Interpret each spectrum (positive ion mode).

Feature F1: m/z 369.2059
96.9231	1
177.0908	91 [C11H13O2+]
178.0941	10
243.1377	6 [C16H19O2+]
244.1411	1
267.1742	2
280.1454	1
281.1523	1
295.1688	8 [C20H23O2+ (loss of C3H6O2)]
296.1725	2
313.1196	2
323.1636	100 [C21H23O3+ (loss of C2H6O)]
324.1670	23
325.1700	2
Assignment: Best ion formula, uncertain: C23H29O4+.
Structure candidates for C23H28O4 [M+H]+, most likely first: CCOC(=O)C=Cc1cccc(Cc2c(C)c(OC)c(C)c(C)c2OC)c1, p=0.11 | other, p=0.89

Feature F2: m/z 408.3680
85.1011	12 [C6H13+]
89.0595	100
90.0629	6
96.9216	25
133.0857	64
134.0891	6
151.0963	8 [C6H15O4+]
177.1119	14
195.1223	46 [C8H19O5+]
196.1254	7
239.1490	8
313.1195	39
363.3100	67 [C20H43O5+ (loss of C2H7N)]
364.3135	18
Assignment: Ion C22H50NO5+, likely [M+NH4]+ of C22H46O5; structure open.
Structure candidates for C22H46O5 [M+NH4]+, most likely first: 2-[2-[2-(2-tetradecoxyethoxy)ethoxy]ethoxy]ethanol, CCCCCCCCCCCCCCOCCOCCOCCOCCO, p=0.52 | other, p=0.48

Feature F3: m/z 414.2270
89.0594	4
96.9214	4
105.0695	100 [C8H9+]
106.0729	9
121.0644	4
129.0543	4
145.1006	5 [C11H13+]
195.0832	18
211.0781	6
249.1117	7 [C14H17O4+]
301.1097	8
313.1192	31
314.1226	5
369.1815	16
Assignment: Best ion formula, uncertain: C24H32NO5+.

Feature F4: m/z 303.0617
167.9571	19
168.9603	2
169.9614	3
227.0272	39 [C12H7N2OS+ (loss of C3H8S)]
228.0304	10
229.0229	3
229.0429	6 [C12H9N2OS+ (loss of C3H6S)]
245.0378	31
246.0409	5
247.0336	1
261.0149	100 [C12H9N2OS2+ (loss of C3H6)]
262.0178	24
263.0206	30
264.0235	2
Assignment: Best ion formula, uncertain: C15H15N2OS2+.
Structure candidates for C15H14N2OS2 [M+H]+, most likely first: 3-phenyl-2-propan-2-ylsulfanylthieno[2,3-d]pyrimidin-4-one, CC(C)Sc1nc2sccc2c(=O)n1-c1ccccc1, p=0.16 | 3-phenyl-2-propylsulfanylthieno[2,3-d]pyrimidin-4-one, CCCSc1nc2sccc2c(=O)n1-c1ccccc1, p=0.03 | other, p=0.81

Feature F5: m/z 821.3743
225.1378	21 [C15H17N2+]
306.0964	28 [C15H16NO6+]
307.0807	15 [C15H15O7+]
310.3097	17 [C20H40NO+]
328.3202	61
487.2303	8
533.1768	9
678.2980	15
701.3297	10
761.3523	100 [C44H49N4O8+ (loss of C2H4O2)]
762.3560	50
763.3581	13
803.3619	22 [C46H51N4O9+ (loss of H2O)]
804.3635	9
Assignment: Ion C46H53N4O10+, likely [M+H]+ of C46H52N4O10; structure open.
Structure candidates for C46H52N4O10 [M+H]+, most likely first: CCC1(O)CC2CC(C(=O)OC)(c3cc4c(cc3OC)N(C=O)C3C(O)(C(=O)OC)C(OC(C)=O)C5(CC)C=CC6C7CC43C5N67)c3[nH]c4ccccc4c3CCN3C2C31, p=0.07 | CCC1(O)CC2CC(C(=O)OC)(c3cc4c(cc3OC)N(C=O)C3C(O)(C(=O)OC)C(OC(C)=O)C5(CC)C=CCN6C=CC43C65)C3=Nc4ccccc4C34CCN(C1)C24 (in silico), p=0.05 | CCC1(O)CC2CC(C(=O)OC)(c3cc4c(cc3OC)N(C=O)C3C(O)(C(=O)OC)C(OC(C)=O)C5(CC)C=CCN6CCC43C65)C3=Nc4ccccc4C34C=CN(C1)C24 (in silico), p=0.04 | other, p=0.84

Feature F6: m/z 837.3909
97.0714	42
98.0815	24
99.0898	72
101.1071	74 [C5H13N2+]
151.0750	24 [C9H11O2+]
163.1113	18 [C11H15O+]
371.1343	100
372.1376	19
397.1497	79
398.1539	21
413.1447	63
745.3422	21 [C40H49N4O10+ (loss of C3H8O3)]
805.3626	40 [C42H53N4O12+ (loss of CH4O)]
806.3660	20
Assignment: Tentatively COC1C=COC2(C)Oc3c(C)c(O)c4c(c3C2=O)C(=O)C(C=NN2CC[N+](C)([O-])CC2)=C(NC(=O)C(C)=CC=CC(C)C(O)C(C)C(O)C(C)C(OC(C)=O)C1C)C4=O or a related isomer (C43H56N4O13, [M+H]+).

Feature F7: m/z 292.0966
101.0596	4
126.1276	3
166.1588	1
204.0824	1
205.0885	30 [C15H11N+•]
206.0921	5
234.0912	1
237.0806	18
238.0816	2
251.0468	3
264.1018	100 [C17H14NO2+ (loss of CO)]
265.1051	17
266.1075	1
Assignment: Ion C18H14NO3+, likely [M+H]+ of C18H13NO3; structure open.
Structure candidates for C18H13NO3 [M+H]+, most likely first: COC(=O)C(=O)c1cc(-c2ccccc2)nc2ccccc12 (in silico), p=0.08 | methyl 6-formyl-2-phenylquinoline-4-carboxylate, COC(=O)c1cc(-c2ccccc2)nc2ccc(C=O)cc12, p=0.03 | other, p=0.89

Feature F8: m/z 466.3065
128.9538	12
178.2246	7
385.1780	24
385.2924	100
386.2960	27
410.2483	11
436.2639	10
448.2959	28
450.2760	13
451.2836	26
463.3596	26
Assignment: Best ion formula, uncertain: C28H40N3O3+. Much of the strong signal is not assigned to this ion.

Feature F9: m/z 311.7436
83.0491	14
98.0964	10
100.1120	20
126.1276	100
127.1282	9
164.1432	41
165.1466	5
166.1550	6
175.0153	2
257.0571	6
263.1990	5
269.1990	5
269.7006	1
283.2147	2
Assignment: Low-mass fragments fit 100.1120 C6H14N+, 98.0964 C6H12N+, 83.0491 C5H7O+. No formula scored well. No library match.

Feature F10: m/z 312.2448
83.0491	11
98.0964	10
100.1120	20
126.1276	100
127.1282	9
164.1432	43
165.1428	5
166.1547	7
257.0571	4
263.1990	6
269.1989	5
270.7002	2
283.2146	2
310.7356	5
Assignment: Low-mass fragments fit 164.1432 C11H18N+, 126.1276 C8H16N+, 100.1120 C6H14N+, 98.0964 C6H12N+, 83.0491 C5H7O+. No formula scored well. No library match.

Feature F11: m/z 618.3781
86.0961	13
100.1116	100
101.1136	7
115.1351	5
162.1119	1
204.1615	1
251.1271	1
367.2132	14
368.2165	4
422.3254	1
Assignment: Formula candidates: C38H52NO6+ (score 0.56, explains 81%). If C38H52NO6+: fragments: 100.1116 C6H14N+, 86.0961 C5H12N+. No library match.

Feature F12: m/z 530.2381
80.9475	4
123.9382	7
158.9633	4
335.0901	4
375.1580	8
403.1527	16 [C25H23O5+]
404.1565	4
407.3356	8
449.1581	26 [C26H25O7+ (loss of C2H11NO2)]
450.1615	7
452.3932	11
467.1687	100 [C26H27O8+ (loss of C2H9NO)]
468.1721	28
469.1746	5
Assignment: Best ion formula, uncertain: C28H36NO9+.

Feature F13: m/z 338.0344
250.0186	3
264.0068	7
268.0928	5
270.0319	5 [C15H9ClNO2+ (loss of CH5ClO)]
278.0136	41 [C14H10Cl2NO+ (loss of C2H4O2)]
279.0181	7
280.0107	20
302.0582	100 [C16H13ClNO3+ (loss of HCl)]
303.0628	17
304.0554	20
306.0085	77 [C15H10Cl2NO2+ (loss of CH4O)]
307.0118	12
308.0056	40
336.0196	8
Assignment: Best ion formula, uncertain: C16H14Cl2NO3+.
Structure candidates for C16H15Cl2NO4 [M+H-H2O]+, most likely first: COC(=O)C1=C(C)NC(C)=C(C(=O)O)C1c1cccc(Cl)c1Cl, p=0.30 | other, p=0.70

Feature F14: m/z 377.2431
94.0286	30 [C5H4NO+]
218.1536	26 [C14H20NO+]
219.1472	32
236.1640	28 [C14H22NO2+]
237.1558	23
254.1747	35 [C14H24NO3+]
257.1532	20 [C17H21O2+]
275.1638	100 [C17H23O3+]
292.1902	38 [C17H26NO3+ (loss of C4H7NO)]
293.1835	51
310.2007	21 [C17H28NO4+ (loss of C4H5N)]
318.2058	21 [C19H28NO3+ (loss of C2H5NO)]
342.2132	31
360.2162	67 [C21H30NO4+ (loss of NH3)]
Assignment: Best ion formula, uncertain: C21H33N2O4+.

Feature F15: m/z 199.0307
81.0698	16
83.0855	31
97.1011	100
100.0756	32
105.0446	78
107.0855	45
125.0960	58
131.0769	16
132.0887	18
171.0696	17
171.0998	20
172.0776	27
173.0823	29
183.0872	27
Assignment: No formula scored well. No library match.
